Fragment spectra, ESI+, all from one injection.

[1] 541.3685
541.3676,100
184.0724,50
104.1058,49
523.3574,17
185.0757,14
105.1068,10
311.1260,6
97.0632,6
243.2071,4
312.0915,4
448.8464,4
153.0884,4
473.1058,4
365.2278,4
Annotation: Neutral losses: H2O to 523.3574. Small ions: 104.1058 C5H14NO+. RT 10.6 min.

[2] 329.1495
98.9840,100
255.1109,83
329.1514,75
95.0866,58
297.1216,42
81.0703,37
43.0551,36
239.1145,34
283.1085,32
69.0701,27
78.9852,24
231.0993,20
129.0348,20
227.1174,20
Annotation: Best ion formula, uncertain: C18H21N2O4+. The call may need more than this one scan. RT 10.6 min.
Candidates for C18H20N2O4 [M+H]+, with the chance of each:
  C=CC1=C(C)C(=O)NC1=Cc1[nH]c(C=O)c(CCC(=O)OC)c1C: 0.08
  C=CC1=C(C)C(=Cc2[nH]c(C=O)c(CCC(=O)OC)c2C)NC1=O: 0.03
  not listed: 0.89
Peaks:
  43.0551: C3H7+
  69.0701: C5H9+
  81.0703: C6H9+
  95.0866: C7H11+
  227.1174: C14H15N2O+
  239.1145: C12H17NO4+•
  255.1109: C15H15N2O2+ (loss of C3H6O2)
  283.1085: C16H15N2O3+ (loss of C2H6O)
  297.1216: C17H17N2O3+ (loss of CH4O)
  329.1514: C18H21N2O4+ (precursor)

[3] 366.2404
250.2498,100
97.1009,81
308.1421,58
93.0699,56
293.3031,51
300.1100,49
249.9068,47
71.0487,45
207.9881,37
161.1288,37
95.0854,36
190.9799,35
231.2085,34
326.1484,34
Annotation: Small ions: 97.1009 C7H13+, 95.0854 C7H11+, 93.0699 C7H9+. RT 10.6 min.

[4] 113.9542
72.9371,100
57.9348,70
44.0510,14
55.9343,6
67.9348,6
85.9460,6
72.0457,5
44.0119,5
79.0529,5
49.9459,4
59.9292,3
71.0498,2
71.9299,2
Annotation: Reads as inorganic or metal-containing ion. RT 10.6 min.

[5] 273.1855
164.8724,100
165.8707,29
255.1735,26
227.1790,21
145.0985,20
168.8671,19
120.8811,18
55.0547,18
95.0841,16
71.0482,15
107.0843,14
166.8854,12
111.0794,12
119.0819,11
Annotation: Best ion formula, uncertain: C18H25O2+. Some main peaks are unassigned, so the spectrum may be mixed. RT 10.7 min.

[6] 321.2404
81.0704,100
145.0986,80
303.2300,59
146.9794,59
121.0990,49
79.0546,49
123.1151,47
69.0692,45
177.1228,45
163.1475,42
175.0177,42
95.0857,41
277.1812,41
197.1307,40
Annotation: Best ion formula, uncertain: C20H33O3+. RT 10.7 min.

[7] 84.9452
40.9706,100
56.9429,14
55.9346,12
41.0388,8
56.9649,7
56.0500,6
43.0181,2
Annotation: Reads as inorganic or metal-containing ion. RT 10.7 min.

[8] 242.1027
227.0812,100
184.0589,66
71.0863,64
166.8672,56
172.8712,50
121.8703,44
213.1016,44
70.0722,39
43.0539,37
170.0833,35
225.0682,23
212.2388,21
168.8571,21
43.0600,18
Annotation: Small ions: 71.0863 C5H11+, 43.0539 C3H7+. RT 10.7 min.

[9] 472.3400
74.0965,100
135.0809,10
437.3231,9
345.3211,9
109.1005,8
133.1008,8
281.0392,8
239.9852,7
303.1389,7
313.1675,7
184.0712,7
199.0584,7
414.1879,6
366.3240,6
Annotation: Small ions: 135.0809 C9H11O+, 133.1008 C10H13+, 74.0965 C4H12N+. RT 10.7 min.

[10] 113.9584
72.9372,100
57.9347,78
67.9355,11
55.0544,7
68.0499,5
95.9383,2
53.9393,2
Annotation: Reads as inorganic or metal-containing ion. RT 10.7 min.

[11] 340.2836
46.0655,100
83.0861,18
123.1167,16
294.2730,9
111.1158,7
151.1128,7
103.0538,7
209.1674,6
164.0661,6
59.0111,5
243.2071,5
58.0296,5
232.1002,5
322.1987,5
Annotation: Best ion formula, uncertain: C20H38NO3+. RT 10.7 min.
Candidates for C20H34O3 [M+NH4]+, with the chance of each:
  Darutigenol, CC1(C(O)CO)C=C2CCC3C(C)(C)C(O)CCC3(C)C2CC1: 0.14
  not listed: 0.86
Peaks:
  46.0655: C2H8N+
  58.0296: C2H4NO+
  83.0861: C6H11+
  103.0538: C8H7+
  111.1158: C8H15+
  123.1167: C9H15+

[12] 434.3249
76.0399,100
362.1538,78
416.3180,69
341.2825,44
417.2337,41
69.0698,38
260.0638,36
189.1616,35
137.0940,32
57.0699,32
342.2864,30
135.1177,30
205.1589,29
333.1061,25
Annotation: Tentatively Glycolithocholic acid, CC(CCC(=O)NCC(=O)O)C1CCC2C3CCC4CC(O)CCC4(C)C3CCC12C or a related isomer (C26H43NO4, [M+H]+). Some main peaks are unassigned, so the spectrum may be mixed. RT 10.8 min.

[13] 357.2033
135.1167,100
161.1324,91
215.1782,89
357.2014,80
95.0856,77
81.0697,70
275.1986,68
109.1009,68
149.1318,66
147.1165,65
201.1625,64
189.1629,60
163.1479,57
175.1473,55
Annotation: Ion C20H30NaO4+, likely [M+Na]+ of C20H30O4; structure open. RT 10.8 min.
Peaks:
  81.0697: C6H9+
  95.0856: C7H11+
  109.1009: C8H13+
  135.1167: C10H15+
  147.1165: C11H15+
  149.1318: C11H17+
  161.1324: C12H17+
  163.1479: C12H19+
  175.1473: C13H19+
  189.1629: C14H21+
  357.2014: C20H30NaO4+ (precursor)

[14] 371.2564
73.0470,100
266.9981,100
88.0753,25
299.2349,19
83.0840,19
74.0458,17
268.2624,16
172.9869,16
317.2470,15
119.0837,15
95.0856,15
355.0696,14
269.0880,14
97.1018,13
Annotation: Best ion formula, uncertain: C24H35O3+. The call may need more than this one scan. Some main peaks are unassigned, so the spectrum may be mixed. RT 10.8 min.

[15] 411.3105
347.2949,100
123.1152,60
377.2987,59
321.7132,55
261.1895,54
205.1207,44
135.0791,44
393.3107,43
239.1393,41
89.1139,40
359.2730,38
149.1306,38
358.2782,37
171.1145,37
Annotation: Best ion formula, uncertain: C24H43O5+. Some main peaks are unassigned, so the spectrum may be mixed. RT 10.8 min.

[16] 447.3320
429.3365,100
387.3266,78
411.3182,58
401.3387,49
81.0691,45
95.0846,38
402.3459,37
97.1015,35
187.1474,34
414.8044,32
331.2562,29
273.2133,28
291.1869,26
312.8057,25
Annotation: Small ions: 97.1015 C7H13+. RT 10.8 min.

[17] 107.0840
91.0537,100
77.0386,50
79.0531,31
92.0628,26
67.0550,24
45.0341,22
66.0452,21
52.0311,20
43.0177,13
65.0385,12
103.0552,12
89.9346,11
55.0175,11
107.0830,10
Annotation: Neutral losses: C2H4 to 79.0531. Small ions: 91.0537 C7H7+, 77.0386 C6H5+, 65.0385 C5H5+, 45.0341 C2H5O+. RT 10.8 min.

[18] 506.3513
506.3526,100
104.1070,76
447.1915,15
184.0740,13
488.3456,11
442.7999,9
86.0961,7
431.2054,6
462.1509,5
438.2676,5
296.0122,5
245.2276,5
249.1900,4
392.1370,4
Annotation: Small ions: 104.1070 C5H14NO+, 86.0961 C5H12N+. RT 10.9 min.

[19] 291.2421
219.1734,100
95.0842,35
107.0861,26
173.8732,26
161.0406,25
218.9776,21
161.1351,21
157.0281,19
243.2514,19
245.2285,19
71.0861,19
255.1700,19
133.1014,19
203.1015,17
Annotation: Ranked ion formulas (unconfirmed): C18H31N2O+, score 0.24. Small ions: 133.1014 C10H13+, 107.0861 C8H11+, 71.0861 C5H11+. RT 10.9 min.

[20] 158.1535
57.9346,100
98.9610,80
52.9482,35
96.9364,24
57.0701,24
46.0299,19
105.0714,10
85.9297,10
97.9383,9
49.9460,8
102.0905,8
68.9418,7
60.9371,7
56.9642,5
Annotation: Best ion formula, uncertain: C9H20NO+. The call may need more than this one scan. Some main peaks are unassigned, so the spectrum may be mixed. RT 10.9 min.

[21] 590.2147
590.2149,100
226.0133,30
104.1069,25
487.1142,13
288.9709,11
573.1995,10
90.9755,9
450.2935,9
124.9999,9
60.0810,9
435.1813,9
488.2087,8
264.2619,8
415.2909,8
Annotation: Small ions: 104.1069 C5H14NO+, 60.0810 C3H10N+. RT 10.9 min.

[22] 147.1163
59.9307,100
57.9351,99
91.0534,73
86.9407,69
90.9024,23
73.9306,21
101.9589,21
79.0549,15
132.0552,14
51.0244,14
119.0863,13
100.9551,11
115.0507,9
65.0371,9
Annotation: Best ion formula, uncertain: C11H15+. Some main peaks are unassigned, so the spectrum may be mixed. RT 10.9 min.

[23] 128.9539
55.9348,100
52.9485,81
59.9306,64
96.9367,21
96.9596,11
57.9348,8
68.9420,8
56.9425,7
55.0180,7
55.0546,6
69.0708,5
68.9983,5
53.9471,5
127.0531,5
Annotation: Reads as inorganic or metal-containing ion. RT 10.9 min.

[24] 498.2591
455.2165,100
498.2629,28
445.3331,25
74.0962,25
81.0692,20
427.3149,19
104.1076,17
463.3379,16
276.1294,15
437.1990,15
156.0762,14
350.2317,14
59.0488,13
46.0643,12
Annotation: Small ions: 104.1076 C5H14NO+, 74.0962 C4H12N+, 59.0488 C3H7O+, 46.0643 C2H8N+. RT 10.9 min.

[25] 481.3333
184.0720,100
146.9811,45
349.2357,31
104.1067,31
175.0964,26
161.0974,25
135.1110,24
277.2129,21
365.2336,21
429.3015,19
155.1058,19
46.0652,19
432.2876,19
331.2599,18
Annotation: Small ions: 104.1067 C5H14NO+, 46.0652 C2H8N+. RT 11.0 min.

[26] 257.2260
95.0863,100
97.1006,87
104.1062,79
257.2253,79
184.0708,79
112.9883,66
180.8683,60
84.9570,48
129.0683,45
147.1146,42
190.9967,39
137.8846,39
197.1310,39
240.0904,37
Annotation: Small ions: 97.1006 C7H13+, 95.0863 C7H11+. RT 11.0 min.

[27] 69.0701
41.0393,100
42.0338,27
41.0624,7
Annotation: Ion formula C5H9+; adduct and structure open. May be an in-source fragment. RT 11.0 min.
Peaks:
  41.0393: C3H5+ (loss of C2H4)

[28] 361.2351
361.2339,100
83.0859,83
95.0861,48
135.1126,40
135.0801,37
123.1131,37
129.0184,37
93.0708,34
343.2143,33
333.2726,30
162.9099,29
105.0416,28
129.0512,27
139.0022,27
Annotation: Best ion formula, uncertain: C22H33O4+. The call may need more than this one scan. Some main peaks are unassigned, so the spectrum may be mixed. RT 11.0 min.

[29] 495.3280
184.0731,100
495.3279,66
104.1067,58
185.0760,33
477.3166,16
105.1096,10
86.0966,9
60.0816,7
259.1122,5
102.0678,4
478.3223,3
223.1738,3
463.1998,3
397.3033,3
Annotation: Neutral losses: H2O to 477.3166. Small ions: 104.1067 C5H14NO+, 86.0966 C5H12N+, 60.0816 C3H10N+. RT 11.0 min.

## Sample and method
Source: Homo sapiens
MS platform: 6545 Q-TOF LC/MS
Method: reversed-phase LC
Dose: 5 uL injection
Project: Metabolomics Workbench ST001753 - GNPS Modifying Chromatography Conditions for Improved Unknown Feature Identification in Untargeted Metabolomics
